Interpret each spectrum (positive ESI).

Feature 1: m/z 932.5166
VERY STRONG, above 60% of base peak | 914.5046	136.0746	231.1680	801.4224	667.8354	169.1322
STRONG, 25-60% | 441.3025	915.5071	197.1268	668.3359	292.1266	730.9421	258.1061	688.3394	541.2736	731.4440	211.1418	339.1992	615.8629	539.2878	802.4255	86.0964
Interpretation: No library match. No formula scored well. Losses from the precursor: H2O to 914.5046. Small ions: 86.0964 C5H12N+. Observed at 5.4 min.

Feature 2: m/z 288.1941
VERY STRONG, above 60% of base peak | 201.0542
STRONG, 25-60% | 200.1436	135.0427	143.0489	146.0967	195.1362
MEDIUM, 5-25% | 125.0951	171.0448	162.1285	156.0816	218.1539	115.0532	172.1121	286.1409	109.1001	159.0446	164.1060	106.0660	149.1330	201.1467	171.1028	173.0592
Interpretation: Composition C18H26NO2+; not identified further. This scan alone may not settle the call. (p = 0.93). Observed at 6.3 min.
Peak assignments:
- 218.1539 = C14H20NO+ (loss of C4H6O)
- 200.1436 = C14H18N+ (loss of C4H8O2)
- 195.1362 = C12H19O2+ (loss of C6H7N)
- 173.0592 = C11H9O2+
- 172.1121 = C12H14N+
- 164.1060 = C10H14NO+
- 162.1285 = C11H16N+
- 159.0446 = C10H7O2+
- 156.0816 = C11H10N+
- 149.1330 = C11H17+
- 146.0967 = C10H12N+
- 143.0489 = C10H7O+
- 135.0427 = C8H7O2+
- 125.0951 = C8H13O+
- 115.0532 = C9H7+
- 109.1001 = C8H13+
- 106.0660 = C7H8N+

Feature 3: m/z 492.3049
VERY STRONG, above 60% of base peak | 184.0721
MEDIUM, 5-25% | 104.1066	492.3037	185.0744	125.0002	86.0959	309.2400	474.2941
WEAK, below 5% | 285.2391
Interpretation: Probably LPC 16:2, C24H46NO7P, as [M+H]+. This scan alone may not settle the call. (p = 0.76). Observed at 6.3 min.
Peak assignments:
- 492.3037 = C24H47NO7P+ (precursor)
- 474.2941 = C24H45NO6P+ (loss of H2O)
- 309.2400 = C19H33O3+
- 285.2391 = C17H33O3+
- 184.0721 = C5H15NO4P+
- 125.0002 = C2H6O4P+
- 104.1066 = C5H14NO+
- 86.0959 = C5H12N+

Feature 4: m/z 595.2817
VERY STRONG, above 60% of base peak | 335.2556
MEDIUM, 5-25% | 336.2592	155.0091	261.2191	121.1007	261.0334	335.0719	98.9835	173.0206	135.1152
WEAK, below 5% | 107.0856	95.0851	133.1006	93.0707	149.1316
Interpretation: Probably LPI 18:3, C27H47O12P, as [M+H]+. (p = 0.78). Observed at 6.3 min.
Peak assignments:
- 335.2556 = C21H35O3+
- 335.0719 = C9H20O11P+
- 261.2191 = C18H29O+
- 173.0206 = C3H10O6P+
- 155.0091 = C3H8O5P+
- 135.1152 = C10H15+
- 121.1007 = C9H13+
- 107.0856 = C8H11+
- 98.9835 = H4O4P+
- 95.0851 = C7H11+

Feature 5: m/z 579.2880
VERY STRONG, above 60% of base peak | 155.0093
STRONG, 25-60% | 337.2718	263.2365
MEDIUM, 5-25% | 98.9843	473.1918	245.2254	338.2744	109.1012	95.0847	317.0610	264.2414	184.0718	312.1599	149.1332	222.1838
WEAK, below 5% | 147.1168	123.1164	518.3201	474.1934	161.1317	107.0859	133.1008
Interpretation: Ion formula probably C27H48O11P+. (p = 0.80). Observed at 6.5 min.
Peak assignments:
- 337.2718 = C21H37O3+
- 263.2365 = C18H31O+
- 245.2254 = C18H29+
- 161.1317 = C12H17+
- 155.0093 = C3H8O5P+
- 149.1332 = C11H17+
- 147.1168 = C11H15+
- 123.1164 = C9H15+
- 109.1012 = C8H13+
- 107.0859 = C8H11+
- 98.9843 = H4O4P+
- 95.0847 = C7H11+

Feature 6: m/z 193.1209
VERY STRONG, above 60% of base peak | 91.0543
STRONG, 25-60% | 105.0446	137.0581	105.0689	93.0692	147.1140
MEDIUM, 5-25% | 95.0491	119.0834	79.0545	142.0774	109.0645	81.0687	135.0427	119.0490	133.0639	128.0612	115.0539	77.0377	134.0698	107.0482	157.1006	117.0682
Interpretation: Tentatively Senkyunolide A, CCCCC1OC(=O)C2=C1CCC=C2 (C12H16O2, [M+H]+). (p = 0.57). Observed at 5.9 min.
Candidates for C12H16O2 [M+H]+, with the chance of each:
- 57% Senkyunolide A, CCCCC1OC(=O)C2=C1CCC=C2
- 5% 3-butan-2-yl-4,5-dihydro-3H-2-benzofuran-1-one, CCC(C)C1OC(=O)C2=C1CCC=C2
- 38% something else
Peak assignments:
- 157.1006 = C12H13+ (loss of 2 H2O)
- 137.0581 = C8H9O2+ (loss of C4H8)
- 135.0427 = C8H7O2+ (loss of C4H10)
- 133.0639 = C9H9O+ (loss of C3H8O)
- 119.0490 = C8H7O+ (loss of C4H10O)
- 117.0682 = C9H9+ (loss of C3H8O2)
- 115.0539 = C9H7+ (loss of C3H10O2)
- 109.0645 = C7H9O+ (loss of C5H8O)
- 105.0689 = C8H9+ (loss of C4H8O2)
- 95.0491 = C6H7O+ (loss of C6H10O)
- 93.0692 = C7H9+
- 91.0543 = C7H7+
- 81.0687 = C6H9+
- 79.0545 = C6H7+
- 77.0377 = C6H5+

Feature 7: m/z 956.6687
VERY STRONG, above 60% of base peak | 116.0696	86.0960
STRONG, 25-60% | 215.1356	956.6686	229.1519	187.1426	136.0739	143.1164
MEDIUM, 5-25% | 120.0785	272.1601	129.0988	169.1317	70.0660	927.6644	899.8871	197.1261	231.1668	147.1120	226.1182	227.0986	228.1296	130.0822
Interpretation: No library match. No formula scored well. Small ions: 116.0696 C5H10NO2+, 86.0960 C5H12N+, 70.0660 C4H8N+. Observed at 5.1 min.

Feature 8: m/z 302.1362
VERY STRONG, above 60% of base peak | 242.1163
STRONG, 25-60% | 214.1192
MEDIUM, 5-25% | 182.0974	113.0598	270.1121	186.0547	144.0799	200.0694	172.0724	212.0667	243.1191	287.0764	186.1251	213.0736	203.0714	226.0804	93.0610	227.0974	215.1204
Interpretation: Likely formula C17H19NO4 ([M+H]+, ion C17H20NO4+). (p = 0.84). Observed at 5.8 min.
Candidates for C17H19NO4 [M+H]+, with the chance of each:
- 23% COC(=O)C(C)N(C(=O)c1ccco1)c1c(C)cccc1C
- 3% COc1c2c(nc3ccccc13)OC(C)(C)C(OC(C)=O)C2
- 74% something else
Peak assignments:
- 270.1121 = C16H16NO3+ (loss of CH4O)
- 242.1163 = C15H16NO2+ (loss of C2H4O2)
- 203.0714 = C12H11O3+ (loss of C5H9NO)
- 200.0694 = C12H10NO2+
- 186.0547 = C11H8NO2+
- 182.0974 = C13H12N+
- 144.0799 = C10H10N+
- 113.0598 = C6H9O2+

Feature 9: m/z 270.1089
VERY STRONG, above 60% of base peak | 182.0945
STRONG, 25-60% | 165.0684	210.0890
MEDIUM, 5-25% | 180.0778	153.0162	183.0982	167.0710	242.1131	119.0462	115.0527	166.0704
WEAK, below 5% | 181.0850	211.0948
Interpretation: Likely formula C16H15NO3 ([M+H]+, ion C16H16NO3+). This scan alone may not settle the call. (p = 0.71). Observed at 4.9 min.
Peak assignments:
- 210.0890 = C14H12NO+ (loss of C2H4O2)
- 182.0945 = C13H12N+ (loss of C3H4O3)
- 181.0850 = C10H13O3+ (loss of C6H3N)
- 167.0710 = C9H11O3+
- 165.0684 = C13H9+
- 115.0527 = C9H7+

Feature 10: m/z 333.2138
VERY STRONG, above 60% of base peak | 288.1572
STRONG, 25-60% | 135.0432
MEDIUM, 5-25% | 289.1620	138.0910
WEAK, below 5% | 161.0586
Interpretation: Ion formula probably C19H29N2O3+. This scan alone may not settle the call. (p = 0.71). Observed at 6.0 min.
Peak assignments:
- 288.1572 = C17H22NO3+ (loss of C2H7N)
- 138.0910 = C8H12NO+
- 135.0432 = C8H7O2+

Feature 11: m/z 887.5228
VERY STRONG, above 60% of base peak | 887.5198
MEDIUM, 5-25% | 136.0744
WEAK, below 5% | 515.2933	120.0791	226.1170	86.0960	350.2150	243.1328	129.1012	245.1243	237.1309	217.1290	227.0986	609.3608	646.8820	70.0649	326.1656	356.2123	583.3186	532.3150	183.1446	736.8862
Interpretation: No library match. No formula scored well. Small ions: 86.0960 C5H12N+, 70.0649 C4H8N+. Observed at 4.9 min.

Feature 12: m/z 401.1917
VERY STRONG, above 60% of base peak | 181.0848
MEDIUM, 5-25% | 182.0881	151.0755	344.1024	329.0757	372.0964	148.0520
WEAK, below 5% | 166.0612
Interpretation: Ion formula probably C23H29O6+. This scan alone may not settle the call. (p = 0.78). Observed at 6.2 min.
Peak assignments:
- 181.0848 = C10H13O3+
- 151.0755 = C9H11O2+

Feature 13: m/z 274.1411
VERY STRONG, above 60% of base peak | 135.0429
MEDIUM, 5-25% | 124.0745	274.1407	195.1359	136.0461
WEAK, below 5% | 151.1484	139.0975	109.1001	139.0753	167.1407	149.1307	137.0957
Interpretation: Tentatively Piperamide-C5:1, O=C(C=CCCc1ccc2c(c1)OCO2)N1CCCC1 (C16H19NO3, [M+H]+). Class: Benzodioxoles. (p = 0.69). Observed at 5.5 min.
Candidates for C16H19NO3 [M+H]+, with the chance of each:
- 69% Piperamide-C5:1, O=C(C=CCCc1ccc2c(c1)OCO2)N1CCCC1
- 31% something else
Peak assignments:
- 274.1407 = C16H20NO3+ (precursor)
- 139.0753 = C8H11O2+
- 135.0429 = C8H7O2+
- 124.0745 = C7H10NO+
- 109.1001 = C8H13+

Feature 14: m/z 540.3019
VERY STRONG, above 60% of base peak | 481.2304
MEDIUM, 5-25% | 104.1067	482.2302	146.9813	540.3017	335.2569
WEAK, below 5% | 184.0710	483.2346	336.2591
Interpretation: Likely formula C26H48NO7P ([M+Na]+, ion C26H48NNaO7P+). Class: Glycerophospholipids. (p = 0.96). Observed at 6.5 min.
Peak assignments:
- 540.3017 = C26H48NNaO7P+ (precursor)
- 482.2302 = C22H38NNaO7P+ (loss of C4H10)
- 481.2304 = C23H39NaO7P+ (loss of C3H9N)
- 146.9813 = C2H5NaO4P+
- 104.1067 = C5H14NO+

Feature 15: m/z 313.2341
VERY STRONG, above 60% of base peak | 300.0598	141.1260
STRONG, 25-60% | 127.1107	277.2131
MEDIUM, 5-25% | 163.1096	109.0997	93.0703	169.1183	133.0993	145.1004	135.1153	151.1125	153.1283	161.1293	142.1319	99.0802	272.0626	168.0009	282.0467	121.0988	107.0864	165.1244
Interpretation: Likely formula C18H32O4 ([M+H]+, ion C18H33O4+). This scan alone may not settle the call. (p = 0.73). Observed at 5.6 min.
Peak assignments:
- 277.2131 = C18H29O2+ (loss of 2 H2O)
- 163.1096 = C11H15O+
- 153.1283 = C10H17O+
- 151.1125 = C10H15O+
- 145.1004 = C11H13+
- 141.1260 = C9H17O+
- 135.1153 = C10H15+
- 133.0993 = C10H13+
- 127.1107 = C8H15O+
- 109.0997 = C8H13+
- 107.0864 = C8H11+
- 99.0802 = C6H11O+
- 93.0703 = C7H9+

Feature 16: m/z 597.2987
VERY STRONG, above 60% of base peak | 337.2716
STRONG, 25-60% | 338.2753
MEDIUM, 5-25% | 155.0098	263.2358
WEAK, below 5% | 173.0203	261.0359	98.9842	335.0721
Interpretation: A weak lead: LPI 18:2, C27H49O12P, [M+H]+. (p = 0.67). Observed at 6.5 min.
Peak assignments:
- 337.2716 = C21H37O3+
- 335.0721 = C9H20O11P+
- 263.2358 = C18H31O+
- 173.0203 = C3H10O6P+
- 155.0098 = C3H8O5P+
- 98.9842 = H4O4P+

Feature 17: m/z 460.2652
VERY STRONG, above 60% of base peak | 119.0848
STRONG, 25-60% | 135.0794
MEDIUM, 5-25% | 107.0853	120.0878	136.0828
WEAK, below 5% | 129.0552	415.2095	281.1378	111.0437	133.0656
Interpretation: Ion formula probably C26H38NO6+. This scan alone may not settle the call. (p = 0.69). Observed at 6.3 min.
Peak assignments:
- 415.2095 = C24H31O6+ (loss of C2H7N)
- 281.1378 = C15H21O5+
- 135.0794 = C9H11O+
- 129.0552 = C6H9O3+
- 119.0848 = C9H11+
- 107.0853 = C8H11+

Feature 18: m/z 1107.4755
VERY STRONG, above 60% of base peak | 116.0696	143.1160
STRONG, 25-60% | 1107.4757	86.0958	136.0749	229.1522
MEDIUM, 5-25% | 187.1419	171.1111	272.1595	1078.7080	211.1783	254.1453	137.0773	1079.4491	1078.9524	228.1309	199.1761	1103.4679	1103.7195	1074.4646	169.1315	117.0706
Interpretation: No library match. No formula scored well. Small ions: 116.0696 C5H10NO2+, 86.0958 C5H12N+. Observed at 5.3 min.

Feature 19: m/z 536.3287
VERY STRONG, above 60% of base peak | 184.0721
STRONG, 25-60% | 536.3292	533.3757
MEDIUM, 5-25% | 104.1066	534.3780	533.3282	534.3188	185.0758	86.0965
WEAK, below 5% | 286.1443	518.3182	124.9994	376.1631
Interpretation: A weak lead: LPC 18:2;O, C26H50NO8P, [M+H]+. (p = 0.87). Observed at 6.1 min.
Peak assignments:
- 536.3292 = C26H51NO8P+ (precursor)
- 518.3182 = C26H49NO7P+ (loss of H2O)
- 286.1443 = C17H20NO3+
- 184.0721 = C5H15NO4P+
- 104.1066 = C5H14NO+
- 86.0965 = C5H12N+

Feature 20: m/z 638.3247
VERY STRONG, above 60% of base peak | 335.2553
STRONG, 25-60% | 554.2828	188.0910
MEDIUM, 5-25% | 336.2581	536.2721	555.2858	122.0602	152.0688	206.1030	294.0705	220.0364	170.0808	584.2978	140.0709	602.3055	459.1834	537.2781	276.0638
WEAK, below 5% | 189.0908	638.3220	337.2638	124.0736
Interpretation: [M+H]+ of C29H52NO12P; a weak lead is Hexosyl LPE 18:3, CCC=CCC=CCC=CCCCCCCCC(=O)OC(CO)COP(=O)(O)OCCNC1OC(CO)C(O)C(O)C1O or something close to it. Class: Glycerophospholipids. (p = 0.57). Observed at 6.3 min.
Candidates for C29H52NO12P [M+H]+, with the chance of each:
- 19% Hexosyl LPE 18:3, CCC=CCC=CCC=CCCCCCCCC(=O)OC(CO)COP(=O)(O)OCCNC1OC(CO)C(O)C(O)C1O
- 7% CCC=CCC=CCC=CCCCCCCCC(=O)OCC(O)COP(=O)(O)OCCNCC1(O)OCC(O)C(O)C1O (in silico)
- 4% CCC=CCC=CCC=CCCCCCCCC(=O)OC(CO)COP(=O)(O)OCCNCC1(O)OCC(O)C(O)C1O (in silico)
- 70% something else
Peak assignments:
- 638.3220 = C29H53NO12P+ (precursor)
- 602.3055 = C29H49NO10P+ (loss of 2 H2O)
- 584.2978 = C29H47NO9P+ (loss of 3 H2O)
- 554.2828 = C28H45NO8P+ (loss of CH8O4)
- 335.2553 = C21H35O3+
- 220.0364 = C7H11NO5P+
- 206.1030 = C8H16NO5+
- 189.0908 = C12H13O2+
- 188.0910 = C8H14NO4+
- 170.0808 = C8H12NO3+
- 152.0688 = C8H10NO2+
- 140.0709 = C7H10NO2+
- 122.0602 = C7H8NO+

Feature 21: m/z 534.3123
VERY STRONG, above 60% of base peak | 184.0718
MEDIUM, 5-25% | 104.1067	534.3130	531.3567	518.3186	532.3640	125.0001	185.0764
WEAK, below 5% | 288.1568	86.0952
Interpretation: A weak lead: PC 18:2, C26H48NO8P, [M+H]+. (p = 0.61). Observed at 5.9 min.
Peak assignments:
- 534.3130 = C26H49NO8P+ (precursor)
- 184.0718 = C5H15NO4P+
- 125.0001 = C2H6O4P+
- 104.1067 = C5H14NO+

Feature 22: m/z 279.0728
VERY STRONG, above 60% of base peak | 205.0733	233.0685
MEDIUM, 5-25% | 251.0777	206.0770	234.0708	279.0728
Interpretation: Likely formula C16H10N2O3 ([M+H]+, ion C16H11N2O3+). Observed at 5.1 min.

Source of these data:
Source given for the study: food metagenome
Instrument: maXis
Sample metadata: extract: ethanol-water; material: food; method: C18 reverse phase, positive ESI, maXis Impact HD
Data set: GFOP - Food - Plate1-26;28
Tags: Food, Global FoodOmics, GFOP, Beverage
MassIVE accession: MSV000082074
